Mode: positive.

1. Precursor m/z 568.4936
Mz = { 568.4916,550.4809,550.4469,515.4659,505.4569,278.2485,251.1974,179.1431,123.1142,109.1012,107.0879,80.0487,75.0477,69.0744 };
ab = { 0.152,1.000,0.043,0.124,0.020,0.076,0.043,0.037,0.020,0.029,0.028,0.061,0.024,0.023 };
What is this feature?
Tentatively the lipid Cer 34:2;O4 (C34H65NO5, [M+H]+). Confidence 0.65. Retention 606 s.
Peak formulas, by exact mass: 80.0487: C5H6N+; 278.2485: C18H32NO+; 515.4659: C31H63O5+ (C3H3N lost); 550.4809: C34H64NO4+ (H2O lost); 568.4916: C34H66NO5+ (precursor)

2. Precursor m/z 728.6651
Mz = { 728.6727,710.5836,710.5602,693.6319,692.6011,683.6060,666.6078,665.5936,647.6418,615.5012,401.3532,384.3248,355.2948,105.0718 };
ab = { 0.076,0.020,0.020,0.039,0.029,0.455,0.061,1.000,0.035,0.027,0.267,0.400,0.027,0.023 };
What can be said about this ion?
Losses from the precursor: C2H7N to 683.6060. Tentative formulas, best first: C46H86N3O3+ (73% of fragment height). Retention 608 s.

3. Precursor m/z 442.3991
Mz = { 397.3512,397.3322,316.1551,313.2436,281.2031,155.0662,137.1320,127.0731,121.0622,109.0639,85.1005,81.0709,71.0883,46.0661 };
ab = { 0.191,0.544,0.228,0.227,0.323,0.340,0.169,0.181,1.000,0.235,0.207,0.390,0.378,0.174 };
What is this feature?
Fragments with one fitting formula: 137.1320 C10H17+, 85.1005 C6H13+, 81.0709 C6H9+, 46.0661 C2H8N+. Retention 610 s.

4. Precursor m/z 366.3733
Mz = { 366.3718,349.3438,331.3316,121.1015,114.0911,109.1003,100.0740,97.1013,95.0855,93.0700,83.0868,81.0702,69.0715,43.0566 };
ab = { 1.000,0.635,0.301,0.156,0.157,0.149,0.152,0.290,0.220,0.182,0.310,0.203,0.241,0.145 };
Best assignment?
Composition C24H48NO+; not identified further. Retention 611 s.

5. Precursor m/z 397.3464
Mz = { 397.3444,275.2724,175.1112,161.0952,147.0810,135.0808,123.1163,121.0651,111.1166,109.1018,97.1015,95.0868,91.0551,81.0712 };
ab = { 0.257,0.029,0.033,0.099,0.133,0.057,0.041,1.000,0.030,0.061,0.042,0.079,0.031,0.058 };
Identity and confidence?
C28H45O+; most likely C28H44O as [M+H]+. No structure assigned. Confidence 0.75. Retention 611 s.
Possible structures for C28H44O [M+H]+ (probability): CC(C)C(C)CCC(C)C1CCC2C3CCC4=CC(=O)C=CC4(C)C3CCC12C (in silico), p=0.10; CCC(CCC(C)C1CCC2C1CCC1C2CCC2=CC(=O)C=CC21C)C(C)C, p=0.06; something else, p=0.84
Peak formulas, by exact mass: 97.1015: C7H13+; 109.1018: C8H13+; 121.0651: C8H9O+; 123.1163: C9H15+; 135.0808: C9H11O+; 147.0810: C10H11O+; 161.0952: C11H13O+; 397.3444: C28H45O+ (precursor)

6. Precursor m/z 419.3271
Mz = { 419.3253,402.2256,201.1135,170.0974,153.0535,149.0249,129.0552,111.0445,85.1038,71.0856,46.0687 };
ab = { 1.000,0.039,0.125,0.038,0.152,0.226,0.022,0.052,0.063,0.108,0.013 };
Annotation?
Ion formula probably C28H44NaO+. Another ion of the same compound would help confirm this. Retention 612 s.

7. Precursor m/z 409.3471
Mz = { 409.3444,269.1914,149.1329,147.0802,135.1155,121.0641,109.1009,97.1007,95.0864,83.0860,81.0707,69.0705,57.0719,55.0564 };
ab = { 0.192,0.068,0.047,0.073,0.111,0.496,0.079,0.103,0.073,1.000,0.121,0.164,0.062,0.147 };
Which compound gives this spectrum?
Tentatively CCC(C=CC(C)C1CCC2C3CCC4=CC(=O)C=CC4(C)C3CCC12C)C(C)C (C29H44O, [M+H]+). Likely class: Steroids and steroid derivatives. Confidence 0.58. Retention 613 s.
Possible structures for C29H44O [M+H]+ (probability): CCC(C=CC(C)C1CCC2C3CCC4=CC(=O)C=CC4(C)C3CCC12C)C(C)C, p=0.58; CCC(C=CC(C)C1CCC2C3CC(=O)C4=CC=CCC4(C)C3CCC12C)C(C)C, p=0.06; CCC(C=CC(C)C1CCC2C3CCC4=CC=CC(=O)C4(C)C3CCC12C)C(C)C, p=0.05; something else, p=0.31
Peak formulas, by exact mass: 69.0705: C5H9+; 81.0707: C6H9+; 83.0860: C6H11+; 95.0864: C7H11+; 97.1007: C7H13+; 109.1009: C8H13+; 121.0641: C8H9O+; 147.0802: C10H11O+; 149.1329: C11H17+; 269.1914: C19H25O+; 409.3444: C29H45O+ (precursor)

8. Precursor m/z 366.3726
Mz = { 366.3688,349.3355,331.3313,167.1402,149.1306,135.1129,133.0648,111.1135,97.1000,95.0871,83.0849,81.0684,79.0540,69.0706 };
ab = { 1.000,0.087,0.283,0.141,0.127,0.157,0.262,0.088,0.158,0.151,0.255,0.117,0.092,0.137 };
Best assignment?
Fragments with one fitting formula: 83.0849 C6H11+, 79.0540 C6H7+, 69.0706 C5H9+. Retention 614 s.

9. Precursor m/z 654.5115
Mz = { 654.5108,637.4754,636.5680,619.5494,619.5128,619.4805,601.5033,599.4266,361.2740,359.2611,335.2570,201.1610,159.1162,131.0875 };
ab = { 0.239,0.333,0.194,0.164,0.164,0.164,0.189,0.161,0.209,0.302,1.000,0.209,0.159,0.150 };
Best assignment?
Ion formula probably C41H68NO5+. Likely class: Glycerolipids. Confidence 0.75. Retention 615 s.
Peak formulas, by exact mass: 159.1162: C12H15+; 335.2570: C21H35O3+; 359.2611: C26H33N+•; 361.2740: C23H37O3+; 601.5033: C38H67NO4+•; 654.5108: C41H68NO5+ (precursor)

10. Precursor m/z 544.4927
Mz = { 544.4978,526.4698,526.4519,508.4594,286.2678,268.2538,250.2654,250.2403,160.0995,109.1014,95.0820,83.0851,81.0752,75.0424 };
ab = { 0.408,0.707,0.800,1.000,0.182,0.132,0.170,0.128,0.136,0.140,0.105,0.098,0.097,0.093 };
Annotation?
Ion formula probably C32H66NO5+. A better scan would help confirm this. Much of the strong signal is not assigned to this ion. Retention 615 s.

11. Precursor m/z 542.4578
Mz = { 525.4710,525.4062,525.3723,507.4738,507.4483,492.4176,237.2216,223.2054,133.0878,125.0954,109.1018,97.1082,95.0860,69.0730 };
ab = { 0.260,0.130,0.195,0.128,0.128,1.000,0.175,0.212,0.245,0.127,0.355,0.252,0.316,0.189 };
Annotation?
Tentative formulas, best first: C35H60NO3+ (48% of fragment height). The first would be C35H59NO3 as [M+H]+. Under C35H60NO3+: peaks explained: 492.4176 C34H54NO+, 237.2216 C16H29O+, 223.2054 C15H27O+, 125.0954 C8H13O+, 109.1018 C8H13+, 95.0860 C7H11+. Retention 617 s.

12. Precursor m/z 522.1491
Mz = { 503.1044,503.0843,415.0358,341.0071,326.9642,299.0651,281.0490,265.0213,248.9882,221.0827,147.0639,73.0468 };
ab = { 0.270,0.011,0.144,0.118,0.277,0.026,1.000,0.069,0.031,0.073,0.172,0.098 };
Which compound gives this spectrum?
Likely siloxane background ion. Confidence 0.95. Retention 619 s.

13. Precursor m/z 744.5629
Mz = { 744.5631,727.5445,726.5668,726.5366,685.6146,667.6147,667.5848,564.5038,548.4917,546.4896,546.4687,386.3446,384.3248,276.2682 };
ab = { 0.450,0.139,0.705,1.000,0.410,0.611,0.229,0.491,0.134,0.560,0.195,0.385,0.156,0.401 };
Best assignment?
Ion formula probably C41H78NO10+. Retention 619 s.

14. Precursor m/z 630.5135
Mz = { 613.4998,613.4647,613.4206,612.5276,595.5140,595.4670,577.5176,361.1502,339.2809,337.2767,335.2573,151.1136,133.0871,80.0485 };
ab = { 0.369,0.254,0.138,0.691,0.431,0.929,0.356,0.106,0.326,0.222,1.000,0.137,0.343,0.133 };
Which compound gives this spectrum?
Ion formula probably C39H68NO5+. A better scan would help confirm this. Retention 620 s.

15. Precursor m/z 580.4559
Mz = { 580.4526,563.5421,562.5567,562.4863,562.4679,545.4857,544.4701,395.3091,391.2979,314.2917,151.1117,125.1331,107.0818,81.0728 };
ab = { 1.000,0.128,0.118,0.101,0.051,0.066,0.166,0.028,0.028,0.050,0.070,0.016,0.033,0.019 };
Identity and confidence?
Fragments with one fitting formula: 125.1331 C9H17+. Retention 620 s.

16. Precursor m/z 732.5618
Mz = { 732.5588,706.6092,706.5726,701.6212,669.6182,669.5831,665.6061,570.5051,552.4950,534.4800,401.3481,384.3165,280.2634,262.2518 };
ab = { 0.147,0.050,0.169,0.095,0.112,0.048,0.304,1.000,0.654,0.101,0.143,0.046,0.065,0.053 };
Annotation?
Tentatively the lipid HexCer 34:1;O4 (C40H77NO10, [M+H]+). Confidence 0.50. Retention 621 s.
Peak formulas, by exact mass: 262.2518: C18H32N+; 280.2634: C18H34NO+; 534.4800: C38H62O+•; 552.4950: C34H66NO4+; 570.5051: C34H68NO5+; 732.5588: C40H78NO10+ (precursor)

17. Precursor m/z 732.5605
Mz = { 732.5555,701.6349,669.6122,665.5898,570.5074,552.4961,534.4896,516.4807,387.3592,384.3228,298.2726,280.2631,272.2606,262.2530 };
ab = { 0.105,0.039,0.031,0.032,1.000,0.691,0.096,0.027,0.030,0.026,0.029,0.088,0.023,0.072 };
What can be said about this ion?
Tentatively the lipid HexCer 34:1;O4 (C40H77NO10, [M+H]+). Confidence 0.52. Retention 624 s.
Peak formulas, by exact mass: 262.2530: C18H32N+; 280.2631: C18H34NO+; 534.4896: C34H64NO3+; 552.4961: C34H66NO4+; 570.5074: C34H68NO5+; 732.5555: C40H78NO10+ (precursor)

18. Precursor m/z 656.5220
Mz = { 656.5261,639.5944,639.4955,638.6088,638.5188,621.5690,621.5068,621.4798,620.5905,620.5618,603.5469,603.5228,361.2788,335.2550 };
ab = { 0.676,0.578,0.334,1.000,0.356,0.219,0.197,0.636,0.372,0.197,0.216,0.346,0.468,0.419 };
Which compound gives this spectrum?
Ion formula probably C41H70NO5+. A better scan would help confirm this. Retention 625 s.

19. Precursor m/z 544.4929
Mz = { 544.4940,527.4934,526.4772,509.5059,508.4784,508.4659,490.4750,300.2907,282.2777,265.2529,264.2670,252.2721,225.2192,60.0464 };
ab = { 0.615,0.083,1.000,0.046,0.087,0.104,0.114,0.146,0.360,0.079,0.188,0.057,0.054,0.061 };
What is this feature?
Composition C32H66NO5+; not identified further. Another ion of the same compound would help confirm this. Retention 626 s.

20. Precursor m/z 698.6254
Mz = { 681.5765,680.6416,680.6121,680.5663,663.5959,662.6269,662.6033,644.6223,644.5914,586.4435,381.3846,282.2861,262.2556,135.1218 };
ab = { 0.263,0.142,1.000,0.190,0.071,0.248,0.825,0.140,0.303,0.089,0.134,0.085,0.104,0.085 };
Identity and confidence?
Losses from the precursor: H2O to 680.6121, 2 H2O to 662.6033, 3 H2O to 644.5914. Retention 626 s.

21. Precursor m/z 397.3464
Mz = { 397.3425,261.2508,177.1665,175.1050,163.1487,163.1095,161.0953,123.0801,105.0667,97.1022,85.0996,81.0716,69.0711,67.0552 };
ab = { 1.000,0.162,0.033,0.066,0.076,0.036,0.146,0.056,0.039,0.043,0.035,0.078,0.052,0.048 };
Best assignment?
Fragments with one fitting formula: 163.1487 C12H19+, 97.1022 C7H13+, 67.0552 C5H7+. Retention 626 s.

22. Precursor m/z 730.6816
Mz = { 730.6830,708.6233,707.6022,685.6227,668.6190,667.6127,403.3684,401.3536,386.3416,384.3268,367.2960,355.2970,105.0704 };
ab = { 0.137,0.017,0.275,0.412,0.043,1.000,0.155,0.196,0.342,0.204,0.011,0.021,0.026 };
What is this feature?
Losses from the precursor: C2H7N to 685.6227. Tentative formulas, best first: C46H88N3O3+ (86% of fragment height); C44H93NO4P+ (86% of fragment height). Retention 627 s.

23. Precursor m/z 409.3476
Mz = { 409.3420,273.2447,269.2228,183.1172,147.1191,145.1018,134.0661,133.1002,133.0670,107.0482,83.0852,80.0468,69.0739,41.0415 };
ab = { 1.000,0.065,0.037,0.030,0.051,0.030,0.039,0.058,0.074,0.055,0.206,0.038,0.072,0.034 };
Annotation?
Fragments with one fitting formula: 145.1018 C11H13+, 83.0852 C6H11+. Retention 627 s.

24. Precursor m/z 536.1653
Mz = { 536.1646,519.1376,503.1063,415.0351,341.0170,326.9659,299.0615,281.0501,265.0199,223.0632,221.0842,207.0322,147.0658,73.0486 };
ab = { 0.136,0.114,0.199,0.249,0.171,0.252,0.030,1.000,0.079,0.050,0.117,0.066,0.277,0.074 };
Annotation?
Likely siloxane background ion. Confidence 0.95. Retention 627 s.

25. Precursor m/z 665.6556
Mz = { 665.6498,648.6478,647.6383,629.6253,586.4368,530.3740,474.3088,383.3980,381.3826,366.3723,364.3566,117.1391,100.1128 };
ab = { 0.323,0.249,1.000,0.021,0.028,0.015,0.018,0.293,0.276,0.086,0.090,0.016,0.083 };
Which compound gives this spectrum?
C42H85N2O3+; most likely C42H84N2O3 as [M+H]+. No structure assigned. Retention 630 s.

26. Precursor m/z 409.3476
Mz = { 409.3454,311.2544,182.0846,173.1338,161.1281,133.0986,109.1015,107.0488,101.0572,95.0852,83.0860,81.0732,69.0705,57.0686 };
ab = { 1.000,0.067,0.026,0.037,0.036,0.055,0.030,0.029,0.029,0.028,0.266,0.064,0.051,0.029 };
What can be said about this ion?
Fragments with one fitting formula: 109.1015 C8H13+, 95.0852 C7H11+, 83.0860 C6H11+, 69.0705 C5H9+. Tentative formulas, best first: C29H45O+ (41% of fragment height). Retention 630 s.

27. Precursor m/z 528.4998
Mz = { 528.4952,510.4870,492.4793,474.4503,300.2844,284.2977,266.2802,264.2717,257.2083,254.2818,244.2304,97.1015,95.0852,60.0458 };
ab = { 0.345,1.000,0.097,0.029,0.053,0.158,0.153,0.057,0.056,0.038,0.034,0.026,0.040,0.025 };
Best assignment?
C32H66NO4+; most likely C32H65NO4 as [M+H]+. No structure assigned. A better scan would help confirm this. Confidence 0.90. Retention 631 s.
Peak formulas, by exact mass: 95.0852: C7H11+; 492.4793: C32H62NO2+ (2 H2O lost); 510.4870: C32H64NO3+ (H2O lost); 528.4952: C32H66NO4+ (precursor)

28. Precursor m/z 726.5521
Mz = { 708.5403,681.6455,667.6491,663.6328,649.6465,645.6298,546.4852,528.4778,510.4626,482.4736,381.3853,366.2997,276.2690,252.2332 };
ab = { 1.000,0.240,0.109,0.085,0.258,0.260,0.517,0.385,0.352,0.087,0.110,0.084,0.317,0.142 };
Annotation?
C41H76NO9+; most likely C41H75NO9 as [M+H]+. No structure assigned. Confidence 0.99. Retention 632 s.
Peak formulas, by exact mass: 252.2332: C16H30NO+; 276.2690: C19H34N+; 366.2997: C22H40NO3+; 482.4736: C34H60N+; 528.4778: C35H62NO2+; 708.5403: C41H74NO8+ (H2O lost)

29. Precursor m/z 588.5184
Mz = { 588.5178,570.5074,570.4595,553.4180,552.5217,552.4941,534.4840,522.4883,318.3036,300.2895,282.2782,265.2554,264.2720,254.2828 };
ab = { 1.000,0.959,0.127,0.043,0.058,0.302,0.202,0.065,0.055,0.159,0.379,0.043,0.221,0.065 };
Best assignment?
Tentatively the lipid Cer 34:0;O5 (C34H69NO6, [M+H]+). A better scan would help confirm this. Confidence 0.74. Retention 633 s.
Peak formulas, by exact mass: 254.2828: C17H36N+; 282.2782: C18H36NO+; 300.2895: C18H38NO2+; 522.4883: C33H64NO3+ (CH6O3 lost); 534.4840: C34H64NO3+ (3 H2O lost); 570.5074: C34H68NO5+ (H2O lost); 588.5178: C34H70NO6+ (precursor)

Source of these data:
Source given for the study: unidentified soil organisms
Instrument: TripleTOF 5600
Study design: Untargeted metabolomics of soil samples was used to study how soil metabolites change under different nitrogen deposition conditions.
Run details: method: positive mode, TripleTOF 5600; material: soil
Title: Nitrogen deposition soil samples
Tags: untargeted soil metabolomics
MassIVE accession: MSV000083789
